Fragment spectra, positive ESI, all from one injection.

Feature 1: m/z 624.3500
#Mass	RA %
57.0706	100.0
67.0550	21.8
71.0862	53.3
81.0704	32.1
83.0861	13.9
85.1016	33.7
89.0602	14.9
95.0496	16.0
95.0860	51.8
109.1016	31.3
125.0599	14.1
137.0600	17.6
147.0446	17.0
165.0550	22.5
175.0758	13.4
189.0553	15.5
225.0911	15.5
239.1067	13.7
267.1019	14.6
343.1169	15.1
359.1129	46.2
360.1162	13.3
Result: Low-mass fragments fit 137.0600 C8H9O2+, 125.0599 C7H9O2+, 109.1016 C8H13+, 95.0860 C7H11+, 95.0496 C6H7O+, 89.0602 C4H9O2+, 85.1016 C6H13+, 83.0861 C6H11+, 81.0704 C6H9+, 71.0862 C5H11+. RT 7.2 min.

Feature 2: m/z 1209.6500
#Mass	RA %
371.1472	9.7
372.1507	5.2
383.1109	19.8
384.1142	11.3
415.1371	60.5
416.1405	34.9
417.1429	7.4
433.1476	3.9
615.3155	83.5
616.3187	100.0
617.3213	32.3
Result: Ion formula probably C66H88N8NaO12+. What was isolated is the M+2 isotope of that ion. RT 6.8 min.

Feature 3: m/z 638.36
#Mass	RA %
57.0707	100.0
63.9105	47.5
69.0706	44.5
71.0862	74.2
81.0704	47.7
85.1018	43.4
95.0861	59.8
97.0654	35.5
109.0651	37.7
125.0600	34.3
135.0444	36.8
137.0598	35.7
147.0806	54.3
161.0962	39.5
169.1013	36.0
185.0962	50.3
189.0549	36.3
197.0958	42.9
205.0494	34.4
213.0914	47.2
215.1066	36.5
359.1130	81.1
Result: Low-mass fragments fit 169.1013 C13H13+, 125.0600 C7H9O2+, 109.0651 C7H9O+, 97.0654 C6H9O+, 95.0861 C7H11+, 85.1018 C6H13+, 81.0704 C6H9+, 71.0862 C5H11+, 69.0706 C5H9+. RT 7.0 min.

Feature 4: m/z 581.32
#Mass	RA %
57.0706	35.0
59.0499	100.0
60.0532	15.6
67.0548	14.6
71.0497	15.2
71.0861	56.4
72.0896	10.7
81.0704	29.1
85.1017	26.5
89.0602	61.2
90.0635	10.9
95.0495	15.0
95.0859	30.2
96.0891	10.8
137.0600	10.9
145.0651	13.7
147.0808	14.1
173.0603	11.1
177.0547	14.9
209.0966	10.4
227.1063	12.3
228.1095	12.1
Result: Low-mass fragments fit 137.0600 C8H9O2+, 95.0859 C7H11+, 95.0495 C6H7O+, 89.0602 C4H9O2+, 85.1017 C6H13+, 81.0704 C6H9+, 71.0861 C5H11+, 71.0497 C4H7O+, 67.0548 C5H7+. RT 6.8 min.

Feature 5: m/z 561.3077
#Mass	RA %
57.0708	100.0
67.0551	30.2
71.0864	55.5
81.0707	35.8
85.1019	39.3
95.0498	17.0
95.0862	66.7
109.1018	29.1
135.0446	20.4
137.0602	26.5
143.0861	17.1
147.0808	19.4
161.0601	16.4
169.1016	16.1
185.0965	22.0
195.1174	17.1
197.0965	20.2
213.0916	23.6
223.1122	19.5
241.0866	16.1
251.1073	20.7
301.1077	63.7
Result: Low-mass fragments fit 169.1016 C13H13+, 143.0861 C11H11+, 137.0602 C8H9O2+, 109.1018 C8H13+, 95.0862 C7H11+, 95.0498 C6H7O+. RT 6.8 min.

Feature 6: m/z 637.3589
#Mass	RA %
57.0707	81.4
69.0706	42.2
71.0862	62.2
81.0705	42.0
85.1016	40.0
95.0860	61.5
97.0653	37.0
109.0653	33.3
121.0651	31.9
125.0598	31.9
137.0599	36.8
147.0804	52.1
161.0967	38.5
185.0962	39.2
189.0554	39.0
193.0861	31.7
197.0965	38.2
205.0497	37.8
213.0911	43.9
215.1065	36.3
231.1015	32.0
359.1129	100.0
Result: Low-mass fragments fit 125.0598 C7H9O2+, 121.0651 C8H9O+, 109.0653 C7H9O+, 97.0653 C6H9O+, 95.0860 C7H11+, 85.1016 C6H13+, 81.0705 C6H9+. RT 7.0 min.

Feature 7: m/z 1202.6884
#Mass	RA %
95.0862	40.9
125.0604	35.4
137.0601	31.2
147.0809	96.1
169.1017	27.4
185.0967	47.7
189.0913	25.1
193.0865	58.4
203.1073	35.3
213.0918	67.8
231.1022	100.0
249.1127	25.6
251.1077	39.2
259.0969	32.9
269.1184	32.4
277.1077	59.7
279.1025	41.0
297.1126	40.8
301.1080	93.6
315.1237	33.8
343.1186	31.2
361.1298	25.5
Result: Low-mass fragments fit 169.1017 C13H13+, 137.0601 C8H9O2+, 125.0604 C7H9O2+, 95.0862 C7H11+. RT 6.8 min.

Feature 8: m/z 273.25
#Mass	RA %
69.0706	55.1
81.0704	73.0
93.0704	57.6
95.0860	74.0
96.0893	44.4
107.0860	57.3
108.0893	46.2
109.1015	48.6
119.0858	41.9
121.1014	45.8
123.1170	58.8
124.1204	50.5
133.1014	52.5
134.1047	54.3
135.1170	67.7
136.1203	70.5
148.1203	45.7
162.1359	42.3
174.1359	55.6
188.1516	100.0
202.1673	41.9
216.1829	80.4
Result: No confident match or formula. RT 7.3 min.

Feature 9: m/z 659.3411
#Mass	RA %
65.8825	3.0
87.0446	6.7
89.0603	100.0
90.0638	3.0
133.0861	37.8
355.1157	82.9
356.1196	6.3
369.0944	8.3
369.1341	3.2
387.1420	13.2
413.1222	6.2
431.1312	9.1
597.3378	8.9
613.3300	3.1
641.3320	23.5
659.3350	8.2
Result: Low-mass fragments fit 133.0861 C6H13O3+, 89.0603 C4H9O2+, 87.0446 C4H7O2+. RT 7.0 min.

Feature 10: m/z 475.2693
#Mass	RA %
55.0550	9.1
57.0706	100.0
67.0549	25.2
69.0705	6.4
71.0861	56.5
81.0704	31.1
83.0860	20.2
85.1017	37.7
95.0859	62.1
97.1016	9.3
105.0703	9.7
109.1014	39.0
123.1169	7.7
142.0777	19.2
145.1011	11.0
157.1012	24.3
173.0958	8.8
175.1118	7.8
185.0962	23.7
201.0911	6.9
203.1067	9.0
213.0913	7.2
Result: Low-mass fragments fit 157.1012 C12H13+, 145.1011 C11H13+, 123.1169 C9H15+, 109.1014 C8H13+, 105.0703 C8H9+, 97.1016 C7H13+, 95.0859 C7H11+, 85.1017 C6H13+, 83.0860 C6H11+, 81.0704 C6H9+, 71.0861 C5H11+, 69.0705 C5H9+, 67.0549 C5H7+. RT 6.9 min.

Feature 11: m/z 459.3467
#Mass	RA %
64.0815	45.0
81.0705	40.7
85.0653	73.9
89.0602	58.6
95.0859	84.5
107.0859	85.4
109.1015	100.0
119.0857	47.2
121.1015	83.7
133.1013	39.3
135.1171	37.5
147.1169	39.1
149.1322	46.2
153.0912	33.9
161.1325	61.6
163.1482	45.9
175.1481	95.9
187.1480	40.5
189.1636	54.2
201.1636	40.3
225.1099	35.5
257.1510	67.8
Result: Low-mass fragments fit 163.1482 C12H19+, 161.1325 C12H17+, 149.1322 C11H17+, 147.1169 C11H15+, 135.1171 C10H15+, 133.1013 C10H13+, 121.1015 C9H13+, 119.0857 C9H11+, 109.1015 C8H13+, 107.0859 C8H11+, 95.0859 C7H11+, 89.0602 C4H9O2+, 85.0653 C5H9O+, 81.0705 C6H9+. RT 7.0 min.

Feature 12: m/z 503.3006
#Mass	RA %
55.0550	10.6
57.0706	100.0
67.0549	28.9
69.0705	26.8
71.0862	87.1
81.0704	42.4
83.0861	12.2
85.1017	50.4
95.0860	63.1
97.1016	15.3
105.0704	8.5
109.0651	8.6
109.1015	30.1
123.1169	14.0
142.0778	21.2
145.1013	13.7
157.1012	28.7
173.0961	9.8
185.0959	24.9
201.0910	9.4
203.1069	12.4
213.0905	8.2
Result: Low-mass fragments fit 157.1012 C12H13+, 145.1013 C11H13+, 123.1169 C9H15+, 109.1015 C8H13+, 109.0651 C7H9O+, 105.0704 C8H9+, 97.1016 C7H13+, 95.0860 C7H11+, 85.1017 C6H13+, 83.0861 C6H11+, 81.0704 C6H9+, 71.0862 C5H11+, 69.0705 C5H9+, 67.0549 C5H7+. RT 7.3 min.

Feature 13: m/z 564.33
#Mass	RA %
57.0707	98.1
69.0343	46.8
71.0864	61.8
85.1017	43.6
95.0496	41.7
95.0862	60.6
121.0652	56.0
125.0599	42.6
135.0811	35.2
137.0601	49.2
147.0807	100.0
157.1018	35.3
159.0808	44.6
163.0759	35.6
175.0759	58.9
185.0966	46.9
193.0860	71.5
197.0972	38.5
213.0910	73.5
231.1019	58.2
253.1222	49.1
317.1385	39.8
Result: Low-mass fragments fit 157.1018 C12H13+, 137.0601 C8H9O2+, 135.0811 C9H11O+, 125.0599 C7H9O2+, 121.0652 C8H9O+, 95.0862 C7H11+, 95.0496 C6H7O+, 85.1017 C6H13+. RT 6.8 min.

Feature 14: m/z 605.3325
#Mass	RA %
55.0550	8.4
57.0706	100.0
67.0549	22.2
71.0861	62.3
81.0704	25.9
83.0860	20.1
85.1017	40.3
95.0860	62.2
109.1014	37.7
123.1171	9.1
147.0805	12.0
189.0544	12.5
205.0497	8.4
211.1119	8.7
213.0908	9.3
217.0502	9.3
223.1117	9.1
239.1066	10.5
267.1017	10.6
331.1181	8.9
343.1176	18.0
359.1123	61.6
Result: Low-mass fragments fit 123.1171 C9H15+, 109.1014 C8H13+, 95.0860 C7H11+, 85.1017 C6H13+, 83.0860 C6H11+, 81.0704 C6H9+, 71.0861 C5H11+, 67.0549 C5H7+. RT 7.2 min.

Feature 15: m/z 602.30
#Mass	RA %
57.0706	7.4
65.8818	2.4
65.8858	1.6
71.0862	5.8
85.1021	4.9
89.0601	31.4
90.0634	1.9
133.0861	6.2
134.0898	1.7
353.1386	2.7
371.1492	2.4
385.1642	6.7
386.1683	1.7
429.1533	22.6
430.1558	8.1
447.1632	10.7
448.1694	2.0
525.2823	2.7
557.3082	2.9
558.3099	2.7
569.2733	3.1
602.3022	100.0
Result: Low-mass fragments fit 133.0861 C6H13O3+, 89.0601 C4H9O2+, 71.0862 C5H11+. RT 6.8 min.

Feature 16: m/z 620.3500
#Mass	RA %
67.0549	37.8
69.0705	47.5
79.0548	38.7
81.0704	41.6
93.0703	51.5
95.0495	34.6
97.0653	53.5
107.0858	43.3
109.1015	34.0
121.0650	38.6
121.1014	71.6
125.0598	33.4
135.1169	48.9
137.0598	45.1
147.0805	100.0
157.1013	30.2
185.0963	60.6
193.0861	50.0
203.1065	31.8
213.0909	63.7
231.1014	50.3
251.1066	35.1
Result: Low-mass fragments fit 157.1013 C12H13+, 135.1169 C10H15+, 125.0598 C7H9O2+, 121.1014 C9H13+, 121.0650 C8H9O+, 109.1015 C8H13+, 107.0858 C8H11+, 97.0653 C6H9O+, 95.0495 C6H7O+, 93.0703 C7H9+, 81.0704 C6H9+, 79.0548 C6H7+, 69.0705 C5H9+, 67.0549 C5H7+. RT 7.1 min.

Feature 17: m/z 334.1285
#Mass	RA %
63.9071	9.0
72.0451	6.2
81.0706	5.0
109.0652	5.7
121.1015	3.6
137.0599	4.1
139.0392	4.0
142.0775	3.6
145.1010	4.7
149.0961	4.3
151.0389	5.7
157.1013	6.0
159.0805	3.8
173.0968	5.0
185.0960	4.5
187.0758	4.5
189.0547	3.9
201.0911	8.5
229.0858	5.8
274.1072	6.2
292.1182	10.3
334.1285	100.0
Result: Low-mass fragments fit 157.1013 C12H13+, 149.0961 C10H13O+, 145.1010 C11H13+, 139.0392 C7H7O3+, 121.1015 C9H13+, 109.0652 C7H9O+, 81.0706 C6H9+, 72.0451 C3H6NO+. RT 7.3 min.

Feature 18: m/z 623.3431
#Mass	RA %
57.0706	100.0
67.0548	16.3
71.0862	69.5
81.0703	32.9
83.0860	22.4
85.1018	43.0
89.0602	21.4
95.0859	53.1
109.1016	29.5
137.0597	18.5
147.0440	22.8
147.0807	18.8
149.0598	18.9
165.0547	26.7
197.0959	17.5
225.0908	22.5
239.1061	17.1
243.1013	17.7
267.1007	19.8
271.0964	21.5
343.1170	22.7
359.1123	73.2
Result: Low-mass fragments fit 109.1016 C8H13+, 95.0859 C7H11+, 89.0602 C4H9O2+, 85.1018 C6H13+, 83.0860 C6H11+, 81.0703 C6H9+, 71.0862 C5H11+, 67.0548 C5H7+. RT 7.2 min.

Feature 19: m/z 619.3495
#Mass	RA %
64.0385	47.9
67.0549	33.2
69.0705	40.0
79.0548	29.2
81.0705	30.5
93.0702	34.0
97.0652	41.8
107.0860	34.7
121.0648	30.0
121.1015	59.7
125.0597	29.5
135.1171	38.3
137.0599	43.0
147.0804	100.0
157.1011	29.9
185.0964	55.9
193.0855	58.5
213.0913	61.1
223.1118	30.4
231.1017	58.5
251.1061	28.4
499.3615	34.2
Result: Low-mass fragments fit 157.1011 C12H13+, 135.1171 C10H15+, 125.0597 C7H9O2+, 121.1015 C9H13+, 121.0648 C8H9O+, 107.0860 C8H11+, 97.0652 C6H9O+, 93.0702 C7H9+, 81.0705 C6H9+, 79.0548 C6H7+, 69.0705 C5H9+, 67.0549 C5H7+. RT 7.1 min.

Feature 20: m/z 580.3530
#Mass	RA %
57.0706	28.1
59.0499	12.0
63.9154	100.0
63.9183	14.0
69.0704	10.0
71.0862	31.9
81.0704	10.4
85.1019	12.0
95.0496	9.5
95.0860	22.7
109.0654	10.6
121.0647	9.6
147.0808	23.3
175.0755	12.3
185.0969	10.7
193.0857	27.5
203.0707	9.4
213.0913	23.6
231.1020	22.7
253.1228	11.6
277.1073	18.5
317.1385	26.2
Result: Low-mass fragments fit 121.0647 C8H9O+, 109.0654 C7H9O+, 95.0860 C7H11+, 95.0496 C6H7O+, 81.0704 C6H9+, 71.0862 C5H11+, 69.0704 C5H9+. RT 6.8 min.

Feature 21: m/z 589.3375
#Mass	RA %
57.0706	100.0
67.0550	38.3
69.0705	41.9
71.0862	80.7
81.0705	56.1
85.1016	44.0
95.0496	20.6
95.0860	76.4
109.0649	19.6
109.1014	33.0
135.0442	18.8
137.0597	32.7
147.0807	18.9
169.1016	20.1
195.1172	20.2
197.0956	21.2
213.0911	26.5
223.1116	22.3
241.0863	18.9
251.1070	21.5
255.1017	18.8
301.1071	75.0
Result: Low-mass fragments fit 169.1016 C13H13+, 109.1014 C8H13+, 109.0649 C7H9O+, 95.0860 C7H11+, 95.0496 C6H7O+, 85.1016 C6H13+, 81.0705 C6H9+, 71.0862 C5H11+, 69.0705 C5H9+. RT 7.1 min.

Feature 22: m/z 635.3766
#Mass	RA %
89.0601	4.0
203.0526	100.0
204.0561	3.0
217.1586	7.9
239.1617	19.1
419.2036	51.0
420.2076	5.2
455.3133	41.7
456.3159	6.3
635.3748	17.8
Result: Unknown. RT 7.1 min.

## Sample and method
Source: Euphorbiaceae
Instrument: Q-Exactive Plus
Study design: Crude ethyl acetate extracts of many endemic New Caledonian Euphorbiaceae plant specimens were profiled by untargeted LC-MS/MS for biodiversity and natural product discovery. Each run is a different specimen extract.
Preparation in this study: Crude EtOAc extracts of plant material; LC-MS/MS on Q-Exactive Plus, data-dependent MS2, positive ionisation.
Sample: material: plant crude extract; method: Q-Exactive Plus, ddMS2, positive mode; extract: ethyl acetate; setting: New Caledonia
Data set: New Caledonian Euphorbiaceae part2
